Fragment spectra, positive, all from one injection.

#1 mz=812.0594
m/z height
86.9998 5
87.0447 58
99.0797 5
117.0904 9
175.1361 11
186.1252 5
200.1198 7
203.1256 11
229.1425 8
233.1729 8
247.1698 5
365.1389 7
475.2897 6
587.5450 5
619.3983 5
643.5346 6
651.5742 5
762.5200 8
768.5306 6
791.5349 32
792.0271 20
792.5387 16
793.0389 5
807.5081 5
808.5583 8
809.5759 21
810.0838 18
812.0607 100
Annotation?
Fragments with one fitting formula: 87.0447 C4H7O2+. No formula scored well. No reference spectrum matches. It comes off at 9.0 min.

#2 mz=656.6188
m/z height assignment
81.0315 5
87.0448 5 C4H7O2+
247.2453 5
264.2692 21 C18H34N+
265.2597 13
282.2785 61 C18H36NO+
283.2812 8
300.2914 26
333.2343 4
337.1089 8
338.1075 13
339.1182 5
343.2149 5
356.2649 5
357.2774 11
357.3596 5
401.2278 4
402.2315 6
411.3594 10
620.5987 6 C40H78NO3+ (2 H2O lost)
621.6085 15
638.6102 42 C40H80NO4+ (H2O lost)
639.6113 20
653.4446 9
653.5310 18
653.7706 10
654.4971 6
656.6181 100 C40H82NO5+ precursor
Best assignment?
A weak lead: Cer 40:0;O4, C40H81NO5, [M+H]+. A better scan would help confirm this. (p = 0.65). It comes off at 9.0 min.

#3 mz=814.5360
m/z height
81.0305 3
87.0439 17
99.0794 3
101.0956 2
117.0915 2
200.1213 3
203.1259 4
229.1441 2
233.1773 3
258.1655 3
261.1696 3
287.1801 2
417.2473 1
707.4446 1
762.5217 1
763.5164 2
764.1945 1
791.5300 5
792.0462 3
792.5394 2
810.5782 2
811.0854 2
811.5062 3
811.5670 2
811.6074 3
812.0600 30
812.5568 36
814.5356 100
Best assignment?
Fragments with one fitting formula: 117.0915 C6H13O2+, 87.0439 C4H7O2+. No formula scored well. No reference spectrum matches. It comes off at 9.0 min.

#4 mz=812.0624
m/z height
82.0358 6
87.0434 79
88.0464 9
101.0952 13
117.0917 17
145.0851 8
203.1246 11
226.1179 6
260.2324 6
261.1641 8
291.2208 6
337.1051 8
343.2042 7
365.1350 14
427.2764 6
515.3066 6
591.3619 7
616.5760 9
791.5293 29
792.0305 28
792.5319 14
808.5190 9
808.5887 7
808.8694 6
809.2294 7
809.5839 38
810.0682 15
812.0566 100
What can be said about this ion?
Fragments with one fitting formula: 117.0917 C6H13O2+, 87.0434 C4H7O2+. No formula scored well. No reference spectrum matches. It comes off at 9.1 min.

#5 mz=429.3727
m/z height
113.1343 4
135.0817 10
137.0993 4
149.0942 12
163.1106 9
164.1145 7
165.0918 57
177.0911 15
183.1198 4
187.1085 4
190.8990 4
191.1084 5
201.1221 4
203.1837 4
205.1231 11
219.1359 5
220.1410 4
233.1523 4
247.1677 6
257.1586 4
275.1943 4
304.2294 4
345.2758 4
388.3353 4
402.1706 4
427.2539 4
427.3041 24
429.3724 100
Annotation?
Ion formula C29H49O2+; adduct and structure open. It comes off at 9.1 min.

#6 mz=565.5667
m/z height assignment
281.2952 17 C18H37N2+
282.2789 99 C18H36NO+
283.2827 18
284.2853 2
299.3059 18 C18H39N2O+
300.3125 4
309.3257 19 C20H41N2+
310.3106 99 C20H40NO+
311.3140 24
312.3149 3
327.3362 19 C20H43N2O+
328.3384 5
563.4229 3
565.5649 100 C36H73N2O2+ precursor
Identity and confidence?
[M+H]+ of C36H72N2O2; probably N-[2-(hexadecanoylamino)ethyl]octadecanamide, CCCCCCCCCCCCCCCCCC(=O)NCCNC(=O)CCCCCCCCCCCCCCC or a near isomer. (p = 0.73). It comes off at 9.1 min.
Chance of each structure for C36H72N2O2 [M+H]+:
- N-[2-(hexadecanoylamino)ethyl]octadecanamide, CCCCCCCCCCCCCCCCCC(=O)NCCNC(=O)CCCCCCCCCCCCCCC, p=0.73
- other, p=0.27

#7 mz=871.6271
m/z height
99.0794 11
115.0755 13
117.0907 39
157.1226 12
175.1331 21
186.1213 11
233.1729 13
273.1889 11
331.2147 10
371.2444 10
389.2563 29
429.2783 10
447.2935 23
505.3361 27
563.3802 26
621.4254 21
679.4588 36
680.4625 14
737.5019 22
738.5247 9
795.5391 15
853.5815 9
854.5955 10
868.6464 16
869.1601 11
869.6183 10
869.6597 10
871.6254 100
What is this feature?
Fragments with one fitting formula: 157.1226 C9H17O2+, 115.0755 C6H11O2+. No formula scored well. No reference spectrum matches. It comes off at 9.1 min.

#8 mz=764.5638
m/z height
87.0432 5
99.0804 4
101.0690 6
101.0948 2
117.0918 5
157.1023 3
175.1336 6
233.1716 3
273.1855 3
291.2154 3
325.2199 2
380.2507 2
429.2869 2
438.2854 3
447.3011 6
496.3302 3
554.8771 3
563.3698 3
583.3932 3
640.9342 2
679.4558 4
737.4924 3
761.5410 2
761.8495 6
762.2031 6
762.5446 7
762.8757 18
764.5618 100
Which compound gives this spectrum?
Tentative composition C42H79NNaO9+. This ion alone may not settle the call. It comes off at 9.1 min.

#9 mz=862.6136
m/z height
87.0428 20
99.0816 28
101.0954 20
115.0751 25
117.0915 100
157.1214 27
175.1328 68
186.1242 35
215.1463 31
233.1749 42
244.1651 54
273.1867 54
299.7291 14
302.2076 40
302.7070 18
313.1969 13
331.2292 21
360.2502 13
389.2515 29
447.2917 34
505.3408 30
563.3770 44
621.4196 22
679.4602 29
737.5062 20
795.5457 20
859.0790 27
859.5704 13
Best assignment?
Fragments with one fitting formula: 117.0915 C6H13O2+. No formula scored well. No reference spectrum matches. It comes off at 9.1 min.

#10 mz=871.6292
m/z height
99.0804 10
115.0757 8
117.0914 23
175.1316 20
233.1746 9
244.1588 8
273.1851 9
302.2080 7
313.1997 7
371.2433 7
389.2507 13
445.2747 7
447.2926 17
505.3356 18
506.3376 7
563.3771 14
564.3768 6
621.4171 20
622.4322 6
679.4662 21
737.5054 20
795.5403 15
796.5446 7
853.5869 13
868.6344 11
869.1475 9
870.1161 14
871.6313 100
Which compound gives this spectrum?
Fragments with one fitting formula: 117.0914 C6H13O2+, 115.0757 C6H11O2+. No formula scored well. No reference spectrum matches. It comes off at 9.1 min.

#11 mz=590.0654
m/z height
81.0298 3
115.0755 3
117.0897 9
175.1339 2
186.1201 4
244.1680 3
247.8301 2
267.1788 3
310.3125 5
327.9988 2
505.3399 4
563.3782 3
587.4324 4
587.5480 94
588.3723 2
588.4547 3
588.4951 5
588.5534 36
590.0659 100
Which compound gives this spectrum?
Reads as inorganic or metal-containing ion. A better scan would help confirm this. (p = 0.78). It comes off at 9.1 min.

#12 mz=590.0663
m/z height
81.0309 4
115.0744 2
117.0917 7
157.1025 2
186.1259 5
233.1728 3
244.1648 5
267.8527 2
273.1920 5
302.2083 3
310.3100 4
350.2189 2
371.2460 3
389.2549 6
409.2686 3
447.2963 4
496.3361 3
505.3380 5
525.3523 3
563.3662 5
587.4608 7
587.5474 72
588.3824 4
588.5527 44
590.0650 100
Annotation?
Reads as inorganic or metal-containing ion. (p = 0.80). It comes off at 9.1 min.

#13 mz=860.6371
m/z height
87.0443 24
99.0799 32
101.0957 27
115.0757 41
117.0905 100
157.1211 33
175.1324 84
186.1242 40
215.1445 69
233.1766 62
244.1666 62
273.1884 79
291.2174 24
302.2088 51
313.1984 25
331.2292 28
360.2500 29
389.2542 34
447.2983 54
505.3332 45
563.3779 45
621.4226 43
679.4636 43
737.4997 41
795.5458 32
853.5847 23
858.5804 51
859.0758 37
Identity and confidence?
Fragments with one fitting formula: 115.0757 C6H11O2+, 87.0443 C4H7O2+. No formula scored well. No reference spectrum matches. It comes off at 9.1 min.

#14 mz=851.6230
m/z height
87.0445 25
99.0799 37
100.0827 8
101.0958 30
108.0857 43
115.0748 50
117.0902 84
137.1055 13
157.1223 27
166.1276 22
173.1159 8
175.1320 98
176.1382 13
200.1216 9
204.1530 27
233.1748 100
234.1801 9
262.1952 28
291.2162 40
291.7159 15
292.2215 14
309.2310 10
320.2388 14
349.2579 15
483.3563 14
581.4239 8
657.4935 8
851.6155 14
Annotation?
Fragments with one fitting formula: 157.1223 C9H17O2+, 87.0445 C4H7O2+. No formula scored well. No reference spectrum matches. It comes off at 9.1 min.

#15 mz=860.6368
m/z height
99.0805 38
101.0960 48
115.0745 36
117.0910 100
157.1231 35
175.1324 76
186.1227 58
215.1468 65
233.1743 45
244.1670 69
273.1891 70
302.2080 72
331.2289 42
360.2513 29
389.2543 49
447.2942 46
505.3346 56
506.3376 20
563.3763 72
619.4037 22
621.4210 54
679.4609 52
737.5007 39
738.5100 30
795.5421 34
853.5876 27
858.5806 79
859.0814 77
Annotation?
Fragments with one fitting formula: 117.0910 C6H13O2+, 99.0805 C6H11O+. No formula scored well. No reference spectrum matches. It comes off at 9.2 min.

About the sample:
Sample origin: Homo sapiens
MS platform: maXis
Material: feces
Study: Danone fermentation study
Tags: fecal, fermentation, fermented foods
